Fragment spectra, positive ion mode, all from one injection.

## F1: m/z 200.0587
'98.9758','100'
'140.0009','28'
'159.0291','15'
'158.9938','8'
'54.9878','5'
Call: Reads as calcium adduct ion (CaC7H14NO3+). Observed at 3.2 min.

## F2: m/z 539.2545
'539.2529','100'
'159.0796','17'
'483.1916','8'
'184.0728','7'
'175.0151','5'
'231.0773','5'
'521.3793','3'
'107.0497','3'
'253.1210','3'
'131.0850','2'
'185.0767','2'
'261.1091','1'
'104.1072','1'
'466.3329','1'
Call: Mass differences fit C4H8 to 483.1916. By mass alone: 131.0850 C10H11+, 107.0497 C7H7O+, 104.1072 C5H14NO+. Observed at 2.9 min.

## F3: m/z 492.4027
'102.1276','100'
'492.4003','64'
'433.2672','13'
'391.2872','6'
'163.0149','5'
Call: Tentative composition C30H54NO4+. This scan alone may not settle the call. Observed at 2.8 min.
Fragment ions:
492.4003 precursor
102.1276 C6H16N+

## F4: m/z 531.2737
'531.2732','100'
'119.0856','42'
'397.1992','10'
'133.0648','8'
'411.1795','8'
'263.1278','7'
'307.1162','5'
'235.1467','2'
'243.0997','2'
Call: Tentative composition C33H39O6+. Another ion of the same compound would help confirm this. Observed at 2.8 min.
Fragment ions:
531.2732 precursor
411.1795 C24H27O6+
397.1992 C24H29O5+
307.1162 C16H19O6+
263.1278 C15H19O4+
243.0997 C15H15O3+
235.1467 C18H19+
133.0648 C9H9O+
119.0856 C9H11+

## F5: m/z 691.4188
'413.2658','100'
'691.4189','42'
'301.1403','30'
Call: Tentative composition C40H60NaO8+. Observed at 2.8 min.
Fragment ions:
691.4189 precursor
301.1403 C16H22NaO4+

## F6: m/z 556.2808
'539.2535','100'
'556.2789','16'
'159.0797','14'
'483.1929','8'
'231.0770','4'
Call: Mass differences fit NH3 to 539.2535. Ranked ion formulas (unconfirmed): C30H39FN3O6+, score 0.12. Observed at 2.9 min.

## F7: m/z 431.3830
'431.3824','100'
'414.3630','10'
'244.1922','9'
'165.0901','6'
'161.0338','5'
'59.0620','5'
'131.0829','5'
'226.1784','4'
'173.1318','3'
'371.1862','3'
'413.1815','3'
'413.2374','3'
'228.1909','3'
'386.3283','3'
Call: By mass alone: 173.1318 C13H17+. Observed at 3.1 min.

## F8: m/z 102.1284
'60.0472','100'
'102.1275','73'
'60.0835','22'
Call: Tentative composition C6H16N+. Observed at 2.9 min.

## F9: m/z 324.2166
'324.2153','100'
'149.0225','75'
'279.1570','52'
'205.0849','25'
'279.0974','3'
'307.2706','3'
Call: Composition C18H30NO4+; not identified further. This scan alone may not settle the call. Observed at 3.0 min.
Fragment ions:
324.2153 precursor
279.1570 C16H23O4+ (C2H7N lost)
149.0225 C8H5O3+

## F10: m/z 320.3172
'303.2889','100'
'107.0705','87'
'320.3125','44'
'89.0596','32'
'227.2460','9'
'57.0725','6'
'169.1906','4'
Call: [M+NH4]+ of C18H38O3; a weak lead is 2-(2-tetradecoxyethoxy)ethanol, CCCCCCCCCCCCCCOCCOCCO or something close to it. Observed at 2.8 min.
Fragment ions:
320.3125 precursor
303.2889 C18H39O3+ (NH3 lost)
107.0705 C4H11O3+
Structure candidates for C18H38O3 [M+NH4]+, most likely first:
2-(2-tetradecoxyethoxy)ethanol, CCCCCCCCCCCCCCOCCOCCO: 0.62
not listed: 0.38

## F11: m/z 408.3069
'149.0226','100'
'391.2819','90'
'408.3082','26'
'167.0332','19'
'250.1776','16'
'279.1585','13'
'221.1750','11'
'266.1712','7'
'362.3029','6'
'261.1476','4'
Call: Likely formula C24H38O4 ([M+NH4]+, ion C24H42NO4+). Likely class: Benzene and substituted derivatives. Observed at 3.0 min.
Fragment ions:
408.3082 precursor
391.2819 C24H39O4+ (NH3 lost)
362.3029 C23H40NO2+ (CH2O2 lost)
279.1585 C16H23O4+
221.1750 C11H25O4+
167.0332 C8H7O4+
149.0226 C8H5O3+
Structure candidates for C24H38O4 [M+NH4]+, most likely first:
Bis(2-ethylhexyl) terephthalate, CCCCC(CC)COC(=O)c1ccc(C(=O)OCC(CC)CCCC)cc1: 0.30
bis(2-ethylhexyl) benzene-1,3-dicarboxylate, CCCCC(CC)COC(=O)c1cccc(C(=O)OCC(CC)CCCC)c1: 0.09
dioctyl benzene-1,4-dicarboxylate, CCCCCCCCOC(=O)c1ccc(C(=O)OCCCCCCCC)cc1: 0.06
bis(6-methylheptyl) benzene-1,3-dicarboxylate, CC(C)CCCCCOC(=O)c1cccc(C(=O)OCCCCCC(C)C)c1: 0.04
dioctyl benzene-1,3-dicarboxylate, CCCCCCCCOC(=O)c1cccc(C(=O)OCCCCCCCC)c1: 0.04
not listed: 0.47

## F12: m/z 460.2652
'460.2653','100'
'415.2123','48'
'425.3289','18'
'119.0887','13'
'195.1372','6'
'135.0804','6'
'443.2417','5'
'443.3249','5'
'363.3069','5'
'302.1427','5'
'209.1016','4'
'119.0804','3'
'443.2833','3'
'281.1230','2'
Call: By mass alone: 135.0804 C9H11O+, 119.0804 C4H11N2O2+. Observed at 3.0 min.

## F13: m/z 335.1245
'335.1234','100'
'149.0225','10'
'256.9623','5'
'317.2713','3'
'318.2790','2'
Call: [M+Na]+ of C19H20O4; probably Benzyl butyl phthalate, CCCCOC(=O)c1ccccc1C(=O)OCc1ccccc1 or a near isomer. Likely class: Benzene and substituted derivatives. Another ion of the same compound would help confirm this. Observed at 3.1 min.
Fragment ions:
335.1234 precursor
149.0225 C8H5O3+

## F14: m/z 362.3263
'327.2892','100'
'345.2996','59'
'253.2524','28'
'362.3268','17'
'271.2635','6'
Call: Likely the lipid MG 17:0 (C20H40O4, [M+NH4]+). Observed at 3.1 min.
Fragment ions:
362.3268 precursor
345.2996 C20H41O4+ (NH3 lost)
327.2892 C20H39O3+ (H2O + NH3 lost)
271.2635 C17H35O2+ (C3H9NO2 lost)
253.2524 C17H33O+

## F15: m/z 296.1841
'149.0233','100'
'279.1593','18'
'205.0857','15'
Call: [M+NH4]+ of C16H22O4; a weak lead is Dibutyl phthalate, CCCCOC(=O)c1ccccc1C(=O)OCCCC or something close to it. Likely class: Benzene and substituted derivatives. Observed at 3.2 min.
Fragment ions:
279.1593 C16H23O4+ (NH3 lost)
149.0233 C8H5O3+
Structure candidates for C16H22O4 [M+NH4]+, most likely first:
Dibutyl phthalate, CCCCOC(=O)c1ccccc1C(=O)OCCCC: 0.53
Diisobutyl phthalate, CC(C)COC(=O)c1ccccc1C(=O)OCC(C)C: 0.03
not listed: 0.44

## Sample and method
Organism: Mus musculus
Material: sciatic nerve
Time: 16 weeks of age
Strain: C57BL/6
Treatment: control diet
Dataset: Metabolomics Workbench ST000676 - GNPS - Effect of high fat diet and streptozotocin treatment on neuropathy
